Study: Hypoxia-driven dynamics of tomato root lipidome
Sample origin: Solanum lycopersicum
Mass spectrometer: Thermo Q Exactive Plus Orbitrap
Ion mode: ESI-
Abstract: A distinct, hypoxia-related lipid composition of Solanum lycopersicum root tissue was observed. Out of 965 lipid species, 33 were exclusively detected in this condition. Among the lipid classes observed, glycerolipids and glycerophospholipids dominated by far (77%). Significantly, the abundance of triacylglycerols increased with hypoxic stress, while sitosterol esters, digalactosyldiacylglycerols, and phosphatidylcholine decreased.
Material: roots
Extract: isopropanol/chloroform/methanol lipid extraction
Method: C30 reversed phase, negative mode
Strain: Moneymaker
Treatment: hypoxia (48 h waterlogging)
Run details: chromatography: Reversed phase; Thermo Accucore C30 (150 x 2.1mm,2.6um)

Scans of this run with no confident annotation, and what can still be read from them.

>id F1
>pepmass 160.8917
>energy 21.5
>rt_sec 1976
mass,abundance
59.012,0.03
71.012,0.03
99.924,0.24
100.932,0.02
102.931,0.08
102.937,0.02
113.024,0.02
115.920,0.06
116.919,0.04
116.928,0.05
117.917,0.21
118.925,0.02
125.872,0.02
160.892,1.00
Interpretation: Reads as inorganic or metal-containing ion. (p = 0.80) The spectrum may be mixed.

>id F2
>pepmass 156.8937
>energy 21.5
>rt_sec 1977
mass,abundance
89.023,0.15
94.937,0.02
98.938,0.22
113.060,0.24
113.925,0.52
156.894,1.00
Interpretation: Reads as inorganic or metal-containing ion. (p = 0.80) The spectrum may be mixed.

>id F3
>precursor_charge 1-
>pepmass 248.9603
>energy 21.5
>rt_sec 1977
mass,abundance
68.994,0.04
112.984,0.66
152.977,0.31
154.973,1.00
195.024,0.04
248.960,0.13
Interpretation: Reads as inorganic or metal-containing ion. (p = 0.80)

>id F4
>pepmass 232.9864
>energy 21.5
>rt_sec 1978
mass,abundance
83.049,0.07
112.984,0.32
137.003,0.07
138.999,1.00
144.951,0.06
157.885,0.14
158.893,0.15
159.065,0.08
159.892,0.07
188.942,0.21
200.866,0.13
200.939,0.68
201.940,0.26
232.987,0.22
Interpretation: Reads as inorganic or metal-containing ion. (p = 0.80) The spectrum may be mixed.

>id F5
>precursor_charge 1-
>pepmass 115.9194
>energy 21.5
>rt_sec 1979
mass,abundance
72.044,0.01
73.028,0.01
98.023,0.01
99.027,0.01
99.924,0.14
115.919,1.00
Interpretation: Reads as inorganic or metal-containing ion. (p = 0.80)

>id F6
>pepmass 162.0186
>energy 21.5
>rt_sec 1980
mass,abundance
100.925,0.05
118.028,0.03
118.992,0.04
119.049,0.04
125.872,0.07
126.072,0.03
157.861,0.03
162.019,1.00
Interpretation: Reads as inorganic or metal-containing ion. This scan alone may not settle the call. (p = 0.78)

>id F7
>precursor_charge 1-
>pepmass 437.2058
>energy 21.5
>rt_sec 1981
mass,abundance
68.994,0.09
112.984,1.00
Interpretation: Ion formula probably C23H30N2NaO5-. Another ion of the same compound would help confirm this.

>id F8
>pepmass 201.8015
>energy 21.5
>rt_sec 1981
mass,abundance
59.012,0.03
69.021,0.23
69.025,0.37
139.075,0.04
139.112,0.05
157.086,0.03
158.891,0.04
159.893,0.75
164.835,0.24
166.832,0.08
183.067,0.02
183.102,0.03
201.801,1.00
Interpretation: Reads as inorganic or metal-containing ion. This scan alone may not settle the call. (p = 0.78) The spectrum may be mixed.

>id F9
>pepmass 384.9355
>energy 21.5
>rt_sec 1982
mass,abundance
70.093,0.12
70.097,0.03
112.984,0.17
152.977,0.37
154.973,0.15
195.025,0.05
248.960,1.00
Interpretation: Reads as inorganic or metal-containing ion. (p = 0.80)

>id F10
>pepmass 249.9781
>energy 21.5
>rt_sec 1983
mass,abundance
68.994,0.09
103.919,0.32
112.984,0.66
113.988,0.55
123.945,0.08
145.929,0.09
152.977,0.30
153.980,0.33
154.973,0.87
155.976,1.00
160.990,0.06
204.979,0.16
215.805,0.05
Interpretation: Reads as inorganic or metal-containing ion. (p = 0.80) The spectrum may be mixed.

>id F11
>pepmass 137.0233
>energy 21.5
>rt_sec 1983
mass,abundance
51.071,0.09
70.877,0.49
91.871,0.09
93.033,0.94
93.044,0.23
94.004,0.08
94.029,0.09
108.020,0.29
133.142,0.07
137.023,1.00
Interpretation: Losses from the precursor: CO2 to 93.033.

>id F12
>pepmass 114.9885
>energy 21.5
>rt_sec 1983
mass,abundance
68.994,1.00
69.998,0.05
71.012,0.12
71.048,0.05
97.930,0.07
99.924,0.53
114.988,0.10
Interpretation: Reads as inorganic or metal-containing ion. This scan alone may not settle the call. (p = 0.78) The spectrum may be mixed.

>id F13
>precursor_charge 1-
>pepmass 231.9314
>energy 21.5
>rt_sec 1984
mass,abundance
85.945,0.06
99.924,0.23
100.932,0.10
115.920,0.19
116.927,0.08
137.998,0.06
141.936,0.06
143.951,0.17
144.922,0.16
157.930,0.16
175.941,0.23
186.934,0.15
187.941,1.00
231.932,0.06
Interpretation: Reads as inorganic or metal-containing ion. (p = 0.80)

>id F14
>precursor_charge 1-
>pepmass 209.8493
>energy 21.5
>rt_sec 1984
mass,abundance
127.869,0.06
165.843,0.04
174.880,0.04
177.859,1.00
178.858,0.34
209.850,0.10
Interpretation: Reads as inorganic or metal-containing ion. (p = 0.80)

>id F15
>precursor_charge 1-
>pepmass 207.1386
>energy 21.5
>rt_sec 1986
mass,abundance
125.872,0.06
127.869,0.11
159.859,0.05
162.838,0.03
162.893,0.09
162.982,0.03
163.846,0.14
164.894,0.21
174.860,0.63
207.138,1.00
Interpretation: Composition C13H19O2-; not identified further. May be an in-source fragment. The spectrum may be mixed.
